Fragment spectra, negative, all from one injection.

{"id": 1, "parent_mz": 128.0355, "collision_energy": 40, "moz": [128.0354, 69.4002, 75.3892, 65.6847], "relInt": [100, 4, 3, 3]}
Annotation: Tentative composition C5H6NO3-. This scan alone may not settle the call. Eluted at 118 s.

{"id": 2, "parent_mz": 89.0247, "collision_energy": 40, "moz": [89.0247, 71.0139, 72.9931, 76.0678, 52.8986], "relInt": [100, 4, 3, 3, 2], "annotation": ["C3H5O3- (precursor)", "C3H3O2- (H2O lost)", "C2HO3- (CH4 lost)", "", ""]}
Annotation: [M-H]- of C3H6O3; a weak lead is Lactic acid, CC(O)C(=O)O or something close to it. Eluted at 116 s.
Chance of each structure for C3H6O3 [M-H]-: 0.41 Lactic acid, CC(O)C(=O)O | 0.13 1,1-dihydroxypropan-2-one, CC(=O)C(O)O | 0.05 Dihydroxyacetone, O=C(CO)CO | 0.41 something else

{"id": 3, "parent_mz": 74.0249, "collision_energy": 40, "moz": [74.0249, 57.9933, 69.9110, 52.7821, 60.8931], "relInt": [100, 12, 2, 1, 1], "annotation": ["C2H4NO2- (precursor)", "CNO2- (CH4 lost)", "", "", ""]}
Annotation: Tentative composition C2H4NO2-. Eluted at 121 s.

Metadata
Sample origin: Mus musculus
Instrument: Thermo Q Exactive Orbitrap
Material: T cells
Extract: 80% methanol
This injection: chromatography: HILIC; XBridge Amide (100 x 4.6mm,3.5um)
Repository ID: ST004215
